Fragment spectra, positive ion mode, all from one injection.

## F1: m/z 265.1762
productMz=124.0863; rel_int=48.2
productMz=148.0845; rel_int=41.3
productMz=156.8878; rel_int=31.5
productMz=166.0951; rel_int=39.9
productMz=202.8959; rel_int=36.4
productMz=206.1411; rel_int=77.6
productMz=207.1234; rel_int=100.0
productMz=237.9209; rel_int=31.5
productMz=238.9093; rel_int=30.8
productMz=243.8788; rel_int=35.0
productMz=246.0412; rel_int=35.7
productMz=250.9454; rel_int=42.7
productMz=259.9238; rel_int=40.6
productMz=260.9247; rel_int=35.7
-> Best ion formula, uncertain: C12H21N6O+. Another ion of the same compound would help confirm this. Much of the strong signal is not assigned to this ion. Retention time: 10.0 min.

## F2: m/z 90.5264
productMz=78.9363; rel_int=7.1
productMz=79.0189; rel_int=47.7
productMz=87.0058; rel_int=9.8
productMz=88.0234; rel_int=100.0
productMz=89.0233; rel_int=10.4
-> Formula: undetermined. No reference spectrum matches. Retention time: 10.0 min.

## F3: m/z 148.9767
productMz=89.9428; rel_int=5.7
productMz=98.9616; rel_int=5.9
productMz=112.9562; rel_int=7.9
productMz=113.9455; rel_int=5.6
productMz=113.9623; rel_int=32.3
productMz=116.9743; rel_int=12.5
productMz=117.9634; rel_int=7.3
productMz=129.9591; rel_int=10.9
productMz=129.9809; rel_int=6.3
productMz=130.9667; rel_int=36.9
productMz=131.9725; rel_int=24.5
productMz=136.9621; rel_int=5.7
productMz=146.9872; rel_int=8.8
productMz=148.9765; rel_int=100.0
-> Reads as inorganic or metal-containing ion. (p = 0.80). Retention time: 10.0 min.

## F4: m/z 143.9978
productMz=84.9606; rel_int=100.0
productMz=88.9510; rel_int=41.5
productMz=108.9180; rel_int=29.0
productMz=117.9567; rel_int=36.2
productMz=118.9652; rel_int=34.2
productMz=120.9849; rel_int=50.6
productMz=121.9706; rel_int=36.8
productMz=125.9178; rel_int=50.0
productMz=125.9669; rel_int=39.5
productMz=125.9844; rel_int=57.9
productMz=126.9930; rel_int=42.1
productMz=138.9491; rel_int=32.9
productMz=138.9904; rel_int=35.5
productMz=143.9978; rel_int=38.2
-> Reads as inorganic or metal-containing ion. A better scan would help confirm this. (p = 0.56). Retention time: 10.0 min.

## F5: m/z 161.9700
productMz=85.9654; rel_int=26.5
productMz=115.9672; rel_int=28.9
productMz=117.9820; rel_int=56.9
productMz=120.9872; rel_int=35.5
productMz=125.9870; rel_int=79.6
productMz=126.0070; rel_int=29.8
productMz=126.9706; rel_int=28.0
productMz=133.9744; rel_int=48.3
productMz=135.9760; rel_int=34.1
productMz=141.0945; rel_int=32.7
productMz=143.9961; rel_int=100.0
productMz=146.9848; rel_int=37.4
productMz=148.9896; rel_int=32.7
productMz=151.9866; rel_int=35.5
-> Reads as inorganic or metal-containing ion. A better scan would help confirm this. (p = 0.78). Retention time: 10.0 min.

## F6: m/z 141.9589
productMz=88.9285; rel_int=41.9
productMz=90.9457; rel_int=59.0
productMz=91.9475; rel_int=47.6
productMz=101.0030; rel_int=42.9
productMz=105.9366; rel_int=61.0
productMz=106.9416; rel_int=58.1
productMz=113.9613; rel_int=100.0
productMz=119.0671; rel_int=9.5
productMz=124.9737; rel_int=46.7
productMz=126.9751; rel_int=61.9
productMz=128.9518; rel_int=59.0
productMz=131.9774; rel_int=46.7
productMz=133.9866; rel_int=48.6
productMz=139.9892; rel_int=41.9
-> Reads as inorganic or metal-containing ion. A better scan would help confirm this. (p = 0.75). Retention time: 10.0 min.

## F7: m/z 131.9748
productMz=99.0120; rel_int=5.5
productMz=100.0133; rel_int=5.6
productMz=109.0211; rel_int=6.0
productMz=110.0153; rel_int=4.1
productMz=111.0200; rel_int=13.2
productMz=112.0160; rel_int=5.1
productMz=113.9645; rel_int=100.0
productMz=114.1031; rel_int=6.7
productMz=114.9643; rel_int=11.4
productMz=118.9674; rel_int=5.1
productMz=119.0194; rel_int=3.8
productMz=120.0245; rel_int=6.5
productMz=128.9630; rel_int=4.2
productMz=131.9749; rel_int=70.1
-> Reads as inorganic or metal-containing ion. (p = 0.80). Retention time: 10.0 min.

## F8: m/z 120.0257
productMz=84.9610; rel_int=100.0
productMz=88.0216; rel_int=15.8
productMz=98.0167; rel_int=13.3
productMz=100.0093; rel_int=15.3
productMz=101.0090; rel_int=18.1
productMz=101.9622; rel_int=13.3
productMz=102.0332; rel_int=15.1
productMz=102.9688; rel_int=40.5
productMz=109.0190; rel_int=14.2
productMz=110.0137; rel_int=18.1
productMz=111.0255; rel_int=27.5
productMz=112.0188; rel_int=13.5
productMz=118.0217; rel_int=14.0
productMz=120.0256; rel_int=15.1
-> Reads as inorganic or metal-containing ion. A better scan would help confirm this. (p = 0.78). Retention time: 10.0 min.

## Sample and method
Organism: Homo sapiens
MS platform: maXis
Sample metadata: material: skin swab, Face; method: C18 positive ESI, maXis Q-TOF; treatment: common beauty products applied; time: week 5.5; clinical group: healthy
Dataset: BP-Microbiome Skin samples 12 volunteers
